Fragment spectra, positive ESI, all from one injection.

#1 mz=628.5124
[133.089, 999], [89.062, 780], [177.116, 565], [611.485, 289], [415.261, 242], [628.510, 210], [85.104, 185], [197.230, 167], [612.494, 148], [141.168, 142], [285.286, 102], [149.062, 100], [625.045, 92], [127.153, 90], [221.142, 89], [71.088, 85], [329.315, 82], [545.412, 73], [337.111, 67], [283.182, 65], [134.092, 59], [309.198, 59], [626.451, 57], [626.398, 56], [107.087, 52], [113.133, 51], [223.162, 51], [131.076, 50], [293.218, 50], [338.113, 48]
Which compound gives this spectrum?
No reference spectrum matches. No formula scored well. Losses from the precursor: NH3 to 611.485. Fragments with one fitting formula: 113.133 C8H17+, 107.087 C8H11+. Retention 471 s.

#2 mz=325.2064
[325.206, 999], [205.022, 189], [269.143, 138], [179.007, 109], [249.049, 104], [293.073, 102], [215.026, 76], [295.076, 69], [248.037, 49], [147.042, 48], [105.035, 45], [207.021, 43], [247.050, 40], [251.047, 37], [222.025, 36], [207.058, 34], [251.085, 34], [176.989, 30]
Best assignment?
Reads as metal adduct ion. Confidence 0.52. Retention 449 s.

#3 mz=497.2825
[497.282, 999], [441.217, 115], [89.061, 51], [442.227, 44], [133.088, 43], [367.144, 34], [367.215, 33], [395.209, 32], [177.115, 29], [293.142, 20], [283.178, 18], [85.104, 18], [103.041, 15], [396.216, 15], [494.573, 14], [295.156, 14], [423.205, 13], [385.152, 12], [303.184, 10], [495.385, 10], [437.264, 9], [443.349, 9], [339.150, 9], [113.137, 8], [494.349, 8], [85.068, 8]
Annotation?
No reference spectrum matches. No formula scored well. Losses from the precursor: C4H8 to 441.217. Fragments with one fitting formula: 89.061 C4H9O2+. Commonly read as 89.061 (polyethylene glycol unit), though other structures fit. Retention 464 s.

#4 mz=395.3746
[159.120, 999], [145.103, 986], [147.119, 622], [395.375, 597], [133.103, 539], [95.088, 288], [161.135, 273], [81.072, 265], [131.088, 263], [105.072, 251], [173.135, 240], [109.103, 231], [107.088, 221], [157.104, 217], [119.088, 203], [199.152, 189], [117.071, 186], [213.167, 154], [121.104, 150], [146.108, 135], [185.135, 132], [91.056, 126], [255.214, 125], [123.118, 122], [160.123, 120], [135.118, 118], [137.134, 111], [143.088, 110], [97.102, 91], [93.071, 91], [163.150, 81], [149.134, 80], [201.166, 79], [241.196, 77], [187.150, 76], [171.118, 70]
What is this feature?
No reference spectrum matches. No formula scored well. Fragments with one fitting formula: 149.134 C11H17+, 137.134 C10H17+, 135.118 C10H15+, 123.118 C9H15+, 109.103 C8H13+, 107.088 C8H11+, 97.102 C7H13+, 93.071 C7H9+. Retention 476 s.

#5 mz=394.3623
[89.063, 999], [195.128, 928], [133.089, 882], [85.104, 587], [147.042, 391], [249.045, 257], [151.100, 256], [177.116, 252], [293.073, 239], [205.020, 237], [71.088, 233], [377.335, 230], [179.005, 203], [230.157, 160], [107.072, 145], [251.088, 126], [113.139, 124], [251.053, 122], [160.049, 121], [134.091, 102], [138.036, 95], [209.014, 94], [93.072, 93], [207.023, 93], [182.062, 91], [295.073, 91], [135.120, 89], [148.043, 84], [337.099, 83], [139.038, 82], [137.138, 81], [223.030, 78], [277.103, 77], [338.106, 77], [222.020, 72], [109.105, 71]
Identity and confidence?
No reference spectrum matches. No formula scored well. Losses from the precursor: NH3 to 377.335. Fragments with one fitting formula: 93.072 C7H9+. Retention 445 s.

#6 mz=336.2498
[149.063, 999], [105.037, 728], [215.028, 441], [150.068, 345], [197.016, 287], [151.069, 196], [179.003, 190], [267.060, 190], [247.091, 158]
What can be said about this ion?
Tentative composition C20H34NO3+. A better scan would help confirm this. Much of the strong signal is not assigned to this ion. Retention 375 s.

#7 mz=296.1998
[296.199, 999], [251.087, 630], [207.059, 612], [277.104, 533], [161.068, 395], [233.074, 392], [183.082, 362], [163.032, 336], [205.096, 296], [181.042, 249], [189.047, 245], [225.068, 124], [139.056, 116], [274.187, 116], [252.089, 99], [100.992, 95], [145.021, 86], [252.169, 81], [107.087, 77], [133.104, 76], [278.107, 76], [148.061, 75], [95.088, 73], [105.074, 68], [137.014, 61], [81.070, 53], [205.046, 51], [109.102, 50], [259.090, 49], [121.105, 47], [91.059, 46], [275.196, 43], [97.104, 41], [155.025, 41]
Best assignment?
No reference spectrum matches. No formula scored well. Fragments with one fitting formula: 109.102 C8H13+, 107.087 C8H11+. Retention 450 s.

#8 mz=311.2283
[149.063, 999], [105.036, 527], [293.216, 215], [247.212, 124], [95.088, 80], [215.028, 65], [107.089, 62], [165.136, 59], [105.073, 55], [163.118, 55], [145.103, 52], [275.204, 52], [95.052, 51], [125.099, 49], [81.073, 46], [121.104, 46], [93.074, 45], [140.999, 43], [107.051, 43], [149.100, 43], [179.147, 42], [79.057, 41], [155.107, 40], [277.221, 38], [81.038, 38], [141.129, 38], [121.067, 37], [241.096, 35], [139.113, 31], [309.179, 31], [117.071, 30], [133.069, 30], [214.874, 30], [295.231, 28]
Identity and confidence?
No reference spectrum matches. No formula scored well. Losses from the precursor: H2O to 293.216, CH2O2 + H2O to 247.212. Retention 376 s.

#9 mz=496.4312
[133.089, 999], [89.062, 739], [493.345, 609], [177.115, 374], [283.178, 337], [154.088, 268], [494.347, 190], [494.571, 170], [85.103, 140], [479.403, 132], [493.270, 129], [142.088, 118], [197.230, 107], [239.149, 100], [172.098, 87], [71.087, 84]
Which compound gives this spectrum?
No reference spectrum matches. No formula scored well. Losses from the precursor: NH3 to 479.403. Fragments with one fitting formula: 154.088 C8H12NO2+, 142.088 C7H12NO2+, 85.103 C6H13+, 71.087 C5H11+. Retention 474 s.

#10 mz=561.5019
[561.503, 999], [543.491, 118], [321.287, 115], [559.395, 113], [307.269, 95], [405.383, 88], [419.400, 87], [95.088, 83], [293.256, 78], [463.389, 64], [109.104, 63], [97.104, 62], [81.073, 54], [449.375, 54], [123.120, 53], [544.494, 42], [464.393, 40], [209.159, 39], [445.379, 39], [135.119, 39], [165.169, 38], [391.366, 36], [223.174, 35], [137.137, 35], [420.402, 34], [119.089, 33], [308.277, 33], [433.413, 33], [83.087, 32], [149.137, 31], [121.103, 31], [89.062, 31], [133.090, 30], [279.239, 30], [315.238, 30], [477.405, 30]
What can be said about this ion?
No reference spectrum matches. No formula scored well. Losses from the precursor: H2O to 543.491. Fragments with one fitting formula: 121.103 C9H13+, 83.087 C6H11+. Retention 411 s.

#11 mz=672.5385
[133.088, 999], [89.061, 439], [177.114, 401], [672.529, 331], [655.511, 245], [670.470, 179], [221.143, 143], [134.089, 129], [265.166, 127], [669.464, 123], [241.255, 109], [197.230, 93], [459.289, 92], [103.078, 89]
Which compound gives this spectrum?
Tentative composition C38H74NO8+. A better scan would help confirm this. Confidence 0.74. Retention 483 s.
Assigned peaks: m/z 655.511 C38H71O8+ loss of NH3 | m/z 265.166 C12H25O6+ | m/z 241.255 C16H33O+

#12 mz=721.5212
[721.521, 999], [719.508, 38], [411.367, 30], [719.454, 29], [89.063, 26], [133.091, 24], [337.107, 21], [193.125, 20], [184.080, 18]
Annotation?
Tentative composition C40H74NaO9+. This ion alone may not settle the call. Retention 482 s.

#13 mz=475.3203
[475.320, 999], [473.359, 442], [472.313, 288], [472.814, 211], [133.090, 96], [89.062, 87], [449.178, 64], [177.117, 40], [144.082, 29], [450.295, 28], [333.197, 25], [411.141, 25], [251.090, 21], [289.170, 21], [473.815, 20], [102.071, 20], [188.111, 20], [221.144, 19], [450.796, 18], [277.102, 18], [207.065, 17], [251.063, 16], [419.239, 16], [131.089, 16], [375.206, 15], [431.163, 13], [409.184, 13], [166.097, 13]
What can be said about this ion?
Tentative composition C27H43N2O5+. The call may need more than this one scan. Retention 433 s.

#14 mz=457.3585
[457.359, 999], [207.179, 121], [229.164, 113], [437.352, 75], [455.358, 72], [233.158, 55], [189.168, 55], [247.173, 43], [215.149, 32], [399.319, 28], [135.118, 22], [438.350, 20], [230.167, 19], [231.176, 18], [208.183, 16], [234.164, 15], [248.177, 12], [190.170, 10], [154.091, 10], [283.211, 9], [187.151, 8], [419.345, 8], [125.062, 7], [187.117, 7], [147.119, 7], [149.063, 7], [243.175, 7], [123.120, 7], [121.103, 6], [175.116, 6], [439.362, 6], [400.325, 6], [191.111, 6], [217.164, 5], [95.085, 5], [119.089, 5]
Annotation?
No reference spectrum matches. No formula scored well. Losses from the precursor: HF to 437.352. Fragments with one fitting formula: 135.118 C10H15+, 121.103 C9H13+. Retention 457 s.

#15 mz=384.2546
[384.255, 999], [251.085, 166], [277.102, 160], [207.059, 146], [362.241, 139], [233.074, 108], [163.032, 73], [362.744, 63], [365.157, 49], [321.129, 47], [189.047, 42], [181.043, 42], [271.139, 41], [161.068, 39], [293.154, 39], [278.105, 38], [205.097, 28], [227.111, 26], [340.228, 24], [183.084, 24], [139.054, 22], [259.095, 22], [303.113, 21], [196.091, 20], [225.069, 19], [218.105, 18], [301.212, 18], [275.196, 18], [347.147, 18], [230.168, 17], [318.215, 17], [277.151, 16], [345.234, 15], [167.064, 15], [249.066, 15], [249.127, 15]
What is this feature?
Reads as calcium adduct ion (CaC16H39N3O3Na+). Confidence 0.54. Retention 446 s.

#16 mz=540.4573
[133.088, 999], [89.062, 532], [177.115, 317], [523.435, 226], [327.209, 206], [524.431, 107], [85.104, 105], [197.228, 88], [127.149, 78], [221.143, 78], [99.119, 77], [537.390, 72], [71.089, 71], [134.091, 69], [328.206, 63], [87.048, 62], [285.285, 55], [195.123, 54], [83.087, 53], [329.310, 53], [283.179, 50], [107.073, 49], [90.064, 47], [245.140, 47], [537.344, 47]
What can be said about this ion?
Tentative composition C32H62NO5+. A better scan would help confirm this. Confidence 0.68. Retention 472 s.
Assigned peaks: m/z 524.431 C31H58NO5+ loss of CH4 | m/z 523.435 C32H59O5+ loss of NH3 | m/z 245.140 C12H21O5+ | m/z 197.228 C14H29+ | m/z 195.123 C8H19O5+ | m/z 127.149 C9H19+ | m/z 83.087 C6H11+

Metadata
Sample origin: Homo sapiens
Acquired on: maXis
Preparation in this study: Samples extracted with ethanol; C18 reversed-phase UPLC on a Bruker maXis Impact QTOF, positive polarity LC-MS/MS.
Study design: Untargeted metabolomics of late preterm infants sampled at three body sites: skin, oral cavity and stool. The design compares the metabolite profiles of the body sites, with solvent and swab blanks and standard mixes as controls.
Sample metadata: material: oral cavity swab; clinical group: healthy late preterm infant; method: C18 RP-UPLC maXis Impact positive mode
Tags: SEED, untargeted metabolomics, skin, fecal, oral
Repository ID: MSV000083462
